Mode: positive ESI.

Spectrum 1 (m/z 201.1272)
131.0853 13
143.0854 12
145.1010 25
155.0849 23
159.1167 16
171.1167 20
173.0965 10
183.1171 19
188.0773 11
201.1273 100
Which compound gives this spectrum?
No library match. Formula: undetermined. Neutral losses: H2O to 183.1171, CH2O to 171.1167, C2H2O to 159.1167, C2H6O to 155.0849. Small ions: 171.1167 C13H15+, 159.1167 C12H15+, 145.1010 C11H13+, 143.0854 C11H11+, 131.0853 C10H11+. RT 4.0 min.

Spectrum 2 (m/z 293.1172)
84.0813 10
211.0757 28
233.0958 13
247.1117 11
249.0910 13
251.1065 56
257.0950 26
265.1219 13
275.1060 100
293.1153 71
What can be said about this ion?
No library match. Formula: undetermined. Neutral losses: CO to 265.1219, C2H2O to 251.1065, CH2O2 to 247.1117, C2H4O2 to 233.0958. Small ions: 84.0813 C5H10N+. RT 2.5 min.

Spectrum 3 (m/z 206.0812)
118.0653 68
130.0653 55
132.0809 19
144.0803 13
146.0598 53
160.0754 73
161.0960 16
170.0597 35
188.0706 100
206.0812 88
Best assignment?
[M+H]+ of C11H11NO3, probably Indolelactic acid, O=C(O)C(O)Cc1c[nH]c2ccccc12. Likely class: Indoles and derivatives. Estimated probability 0.89. RT 2.8 min.
Candidates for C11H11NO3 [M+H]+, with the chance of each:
Indolelactic acid, O=C(O)C(O)Cc1c[nH]c2ccccc12, p=0.89
none of these, p=0.11
Peak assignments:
118.0653 C8H8N+ from *c1c[nH]c2ccccc12
130.0653 C9H8N+ indolylmethyl (quinolinium)
132.0809 C9H10N+ from *Cc1c[nH]c2ccccc12
144.0803 C10H10N+ (loss of CH2O3)
146.0598 C9H8NO+ (loss of C2H4O2)
160.0754 C10H10NO+ (loss of CH2O2)
170.0597 C11H8NO+ (loss of 2 H2O)
188.0706 C11H10NO2+ (loss of H2O)
206.0812 C11H12NO3+ precursor

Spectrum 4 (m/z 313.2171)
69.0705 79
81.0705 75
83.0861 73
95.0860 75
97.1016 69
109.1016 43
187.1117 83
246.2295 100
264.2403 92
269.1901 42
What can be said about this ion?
Ion formula probably C21H29O2+. A better scan would help confirm this. Estimated probability 0.89. RT 6.3 min.
Peak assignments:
69.0705 C5H9+
81.0705 C6H9+
83.0861 C6H11+
95.0860 C7H11+
97.1016 C7H13+
109.1016 C8H13+
187.1117 C13H15O+
269.1901 C19H25O+ (loss of C2H4O)

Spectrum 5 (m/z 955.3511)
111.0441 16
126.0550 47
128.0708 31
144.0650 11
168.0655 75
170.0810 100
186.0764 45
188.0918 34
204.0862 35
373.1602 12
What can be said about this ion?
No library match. Formula: undetermined. Small ions: 168.0655 C8H10NO3+, 128.0708 C6H10NO2+, 126.0550 C6H8NO2+, 111.0441 C6H7O2+. RT 2.9 min.

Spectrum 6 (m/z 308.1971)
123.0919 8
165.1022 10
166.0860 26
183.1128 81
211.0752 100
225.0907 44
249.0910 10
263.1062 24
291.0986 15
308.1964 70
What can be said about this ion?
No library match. Formula: undetermined. Small ions: 165.1022 C9H13N2O+, 123.0919 C7H11N2+. RT 2.8 min.

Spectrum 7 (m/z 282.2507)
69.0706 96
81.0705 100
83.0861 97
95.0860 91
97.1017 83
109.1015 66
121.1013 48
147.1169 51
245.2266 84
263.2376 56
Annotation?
Ion formula probably C18H33O2+. What was isolated is the M+1 isotope of that ion. Estimated probability 0.73. RT 6.6 min.

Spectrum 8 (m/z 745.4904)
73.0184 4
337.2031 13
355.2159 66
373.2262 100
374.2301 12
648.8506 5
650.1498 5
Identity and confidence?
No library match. Ranked ion formulas (unconfirmed): C38H76NaO8P2+ (86% of fragment height); C42H70N2O7P+ (79% of fragment height). RT 5.4 min.

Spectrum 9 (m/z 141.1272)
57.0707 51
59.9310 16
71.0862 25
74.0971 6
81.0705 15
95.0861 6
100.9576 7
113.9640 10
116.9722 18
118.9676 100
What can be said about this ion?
Ion formula probably C9H17O+. Another ion of the same compound would help confirm this. Much of the strong signal is not assigned to this ion. RT 8.1 min.

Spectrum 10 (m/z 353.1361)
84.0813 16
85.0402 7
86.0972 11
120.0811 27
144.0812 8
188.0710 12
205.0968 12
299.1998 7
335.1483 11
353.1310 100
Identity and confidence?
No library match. Formula: undetermined. Small ions: 144.0812 C10H10N+, 120.0811 C8H10N+, 85.0402 C3H5N2O+, 84.0813 C5H10N+. Commonly read as 120.0811 (phenylalanine immonium), 84.0813 (lysine or pipecolate immonium), though other structures fit. RT 3.0 min.

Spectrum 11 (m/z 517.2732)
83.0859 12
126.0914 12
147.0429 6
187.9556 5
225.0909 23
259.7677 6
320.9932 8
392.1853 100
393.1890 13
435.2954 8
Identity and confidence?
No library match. Formula: undetermined. Small ions: 126.0914 C7H12NO+, 83.0859 C6H11+. RT 4.8 min.

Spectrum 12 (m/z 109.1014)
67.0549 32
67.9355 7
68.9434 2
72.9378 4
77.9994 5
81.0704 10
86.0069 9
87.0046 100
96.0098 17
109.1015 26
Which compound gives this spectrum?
Ion formula C8H13+; adduct and structure open. May be an in-source fragment. Much of the strong signal is not assigned to this ion. RT 8.1 min.

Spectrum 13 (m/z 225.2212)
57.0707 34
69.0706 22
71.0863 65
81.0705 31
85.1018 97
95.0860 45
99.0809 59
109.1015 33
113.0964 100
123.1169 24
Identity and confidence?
Likely formula C15H28O ([M+H]+, ion C15H29O+). Estimated probability 0.80. RT 6.4 min.
Peak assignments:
57.0707 C4H9+
69.0706 C5H9+
71.0863 C5H11+
81.0705 C6H9+
85.1018 C6H13+
95.0860 C7H11+
99.0809 C6H11O+
109.1015 C8H13+
113.0964 C7H13O+
123.1169 C9H15+

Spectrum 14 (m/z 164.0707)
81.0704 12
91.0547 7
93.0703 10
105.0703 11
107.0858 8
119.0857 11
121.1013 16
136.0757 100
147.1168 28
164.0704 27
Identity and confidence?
Ion formula probably C9H10NO2+. Estimated probability 0.74. RT 3.3 min.
Peak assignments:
81.0704 C6H9+ (loss of C3HNO2)
91.0547 C7H7+ (loss of C2H3NO2)
93.0703 C7H9+ (loss of C2HNO2)
105.0703 C8H9+ (loss of CHNO2)
136.0757 C8H10NO+ (loss of CO)
164.0704 C9H10NO2+ precursor

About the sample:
Organism or sample type: Rattus norvegicus
MS platform: Q Exactive
Study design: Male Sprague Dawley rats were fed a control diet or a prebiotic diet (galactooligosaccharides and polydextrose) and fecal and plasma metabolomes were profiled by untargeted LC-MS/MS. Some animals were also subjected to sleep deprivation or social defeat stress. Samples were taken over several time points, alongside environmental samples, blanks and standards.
Time: time point 2
Extract: methanol-water methanol-water (1:1)
Strain: Sprague Dawley
Latitude and longitude as deposited: 42.06 N, 87.67 W
Material: feces
Method: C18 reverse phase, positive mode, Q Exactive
Treatment: prebiotic diet (GOS and polydextrose)
Project: ONR Primary - Stool and Plasma
MassIVE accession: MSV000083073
